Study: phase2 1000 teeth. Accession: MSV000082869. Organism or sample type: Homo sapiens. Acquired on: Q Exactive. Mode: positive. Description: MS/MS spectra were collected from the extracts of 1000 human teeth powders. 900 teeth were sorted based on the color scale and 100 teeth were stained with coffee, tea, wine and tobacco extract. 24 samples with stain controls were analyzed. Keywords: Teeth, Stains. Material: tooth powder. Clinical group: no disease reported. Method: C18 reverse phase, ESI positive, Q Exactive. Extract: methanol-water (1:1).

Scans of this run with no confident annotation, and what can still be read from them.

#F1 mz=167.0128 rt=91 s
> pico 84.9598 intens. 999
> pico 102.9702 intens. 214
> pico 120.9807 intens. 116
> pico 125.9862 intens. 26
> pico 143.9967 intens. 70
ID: Likely inorganic or metal-containing ion.

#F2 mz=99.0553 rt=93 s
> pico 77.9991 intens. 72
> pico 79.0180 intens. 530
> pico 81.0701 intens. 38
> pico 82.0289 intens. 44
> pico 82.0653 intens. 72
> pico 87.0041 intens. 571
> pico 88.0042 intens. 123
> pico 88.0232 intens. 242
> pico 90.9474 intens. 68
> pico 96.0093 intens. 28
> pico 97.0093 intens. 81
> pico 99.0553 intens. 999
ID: Best ion formula, uncertain: C4H7N2O+. A better scan would help confirm this. Much of the strong signal is not assigned to this ion.

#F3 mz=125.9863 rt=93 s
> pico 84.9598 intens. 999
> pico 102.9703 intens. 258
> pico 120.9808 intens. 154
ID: Probably not a sample metabolite as such: calcium adduct ion, CaC3H4NO2+.

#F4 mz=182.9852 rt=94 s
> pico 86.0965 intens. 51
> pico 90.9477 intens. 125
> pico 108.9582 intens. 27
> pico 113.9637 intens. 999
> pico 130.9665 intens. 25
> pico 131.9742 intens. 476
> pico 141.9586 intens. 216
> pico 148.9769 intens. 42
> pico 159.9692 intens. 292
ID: Likely inorganic or metal-containing ion.

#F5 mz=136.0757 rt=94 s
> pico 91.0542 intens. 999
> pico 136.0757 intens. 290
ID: The ion is C8H10NO+. A better scan would help confirm this.
Fragment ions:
- 91.0542 C7H7+ loss of CH3NO
- 136.0757 C8H10NO+ precursor

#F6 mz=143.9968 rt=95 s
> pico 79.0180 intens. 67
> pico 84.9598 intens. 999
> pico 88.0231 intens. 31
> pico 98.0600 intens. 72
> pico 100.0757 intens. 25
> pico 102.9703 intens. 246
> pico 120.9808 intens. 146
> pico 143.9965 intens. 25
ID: Probably not a sample metabolite as such: calcium adduct ion, CaC3H6NO3+.

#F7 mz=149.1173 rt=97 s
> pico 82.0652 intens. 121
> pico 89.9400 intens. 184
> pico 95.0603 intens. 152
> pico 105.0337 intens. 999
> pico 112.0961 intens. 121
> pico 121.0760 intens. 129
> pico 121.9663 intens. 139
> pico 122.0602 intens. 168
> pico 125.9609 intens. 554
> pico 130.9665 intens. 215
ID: Best ion formula, uncertain: C7H17O3+. A better scan would help confirm this.

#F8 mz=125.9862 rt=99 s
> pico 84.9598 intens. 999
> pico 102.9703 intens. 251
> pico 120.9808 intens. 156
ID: Probably not a sample metabolite as such: calcium adduct ion, CaC3H4NO2+.

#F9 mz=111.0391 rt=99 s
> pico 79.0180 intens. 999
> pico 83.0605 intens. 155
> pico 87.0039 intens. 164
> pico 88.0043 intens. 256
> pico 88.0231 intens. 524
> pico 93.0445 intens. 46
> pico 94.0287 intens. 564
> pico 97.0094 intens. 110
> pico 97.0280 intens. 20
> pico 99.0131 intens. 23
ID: No formula scored well. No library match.

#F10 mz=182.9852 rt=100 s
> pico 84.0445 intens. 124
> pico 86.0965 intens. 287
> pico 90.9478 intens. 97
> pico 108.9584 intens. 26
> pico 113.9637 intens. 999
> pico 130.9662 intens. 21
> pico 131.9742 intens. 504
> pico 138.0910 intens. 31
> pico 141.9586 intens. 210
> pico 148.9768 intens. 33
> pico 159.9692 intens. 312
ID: Likely inorganic or metal-containing ion.

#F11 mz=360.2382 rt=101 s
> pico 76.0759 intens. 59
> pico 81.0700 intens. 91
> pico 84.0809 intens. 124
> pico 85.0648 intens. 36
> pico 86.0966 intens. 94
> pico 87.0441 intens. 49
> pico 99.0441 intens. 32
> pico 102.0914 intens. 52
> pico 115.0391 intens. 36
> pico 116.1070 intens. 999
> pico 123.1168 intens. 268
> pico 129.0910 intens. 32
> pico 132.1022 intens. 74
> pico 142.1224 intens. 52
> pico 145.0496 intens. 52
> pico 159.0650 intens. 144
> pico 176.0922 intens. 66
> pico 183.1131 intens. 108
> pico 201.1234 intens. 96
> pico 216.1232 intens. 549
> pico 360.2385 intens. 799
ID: Best ion formula, uncertain: C18H34NO6+.
Fragment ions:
- 76.0759 C3H10NO+
- 81.0700 C6H9+
- 84.0809 C5H10N+
- 86.0966 C5H12N+
- 87.0441 C4H7O2+
- 102.0914 C5H12NO+
- 116.1070 C6H14NO+
- 123.1168 C9H15+
- 132.1022 C6H14NO2+
- 142.1224 C8H16NO+
- 145.0496 C6H9O4+
- 159.0650 C7H11O4+
- 176.0922 C7H14NO4+
- 216.1232 C10H18NO4+
- 360.2385 C18H34NO6+ precursor

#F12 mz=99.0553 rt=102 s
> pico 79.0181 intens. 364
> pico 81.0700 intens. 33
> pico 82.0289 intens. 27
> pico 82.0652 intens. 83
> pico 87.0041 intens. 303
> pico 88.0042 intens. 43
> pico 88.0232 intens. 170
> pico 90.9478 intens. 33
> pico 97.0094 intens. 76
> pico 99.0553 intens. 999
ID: The ion is C4H7N2O+. A better scan would help confirm this.

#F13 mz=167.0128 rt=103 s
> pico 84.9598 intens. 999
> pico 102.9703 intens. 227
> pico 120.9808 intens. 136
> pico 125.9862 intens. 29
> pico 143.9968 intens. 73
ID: Likely inorganic or metal-containing ion.

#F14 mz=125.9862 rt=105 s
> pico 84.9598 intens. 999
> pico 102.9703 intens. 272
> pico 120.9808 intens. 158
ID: Probably not a sample metabolite as such: calcium adduct ion, CaC3H4NO2+.

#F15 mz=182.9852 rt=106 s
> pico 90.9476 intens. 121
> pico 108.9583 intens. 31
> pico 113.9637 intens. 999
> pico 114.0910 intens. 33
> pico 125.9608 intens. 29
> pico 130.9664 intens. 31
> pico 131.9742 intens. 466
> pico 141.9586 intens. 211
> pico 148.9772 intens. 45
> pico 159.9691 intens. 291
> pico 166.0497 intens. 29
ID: Likely inorganic or metal-containing ion.

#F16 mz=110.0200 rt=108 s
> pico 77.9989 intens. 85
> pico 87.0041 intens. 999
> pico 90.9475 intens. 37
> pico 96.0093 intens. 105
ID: Probably not a sample metabolite as such: magnesium adduct ion, MgC2H4N3O+.

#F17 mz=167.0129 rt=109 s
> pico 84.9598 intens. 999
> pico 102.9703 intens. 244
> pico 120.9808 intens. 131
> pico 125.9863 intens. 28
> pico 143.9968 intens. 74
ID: Likely inorganic or metal-containing ion.

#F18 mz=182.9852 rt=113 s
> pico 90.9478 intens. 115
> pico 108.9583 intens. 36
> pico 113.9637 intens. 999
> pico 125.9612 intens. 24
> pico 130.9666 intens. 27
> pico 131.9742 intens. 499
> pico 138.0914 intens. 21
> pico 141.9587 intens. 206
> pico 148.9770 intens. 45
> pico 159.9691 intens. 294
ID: Likely inorganic or metal-containing ion.

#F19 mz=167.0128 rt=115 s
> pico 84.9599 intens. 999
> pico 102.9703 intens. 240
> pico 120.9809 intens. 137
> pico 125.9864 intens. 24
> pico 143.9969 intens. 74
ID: Likely inorganic or metal-containing ion.
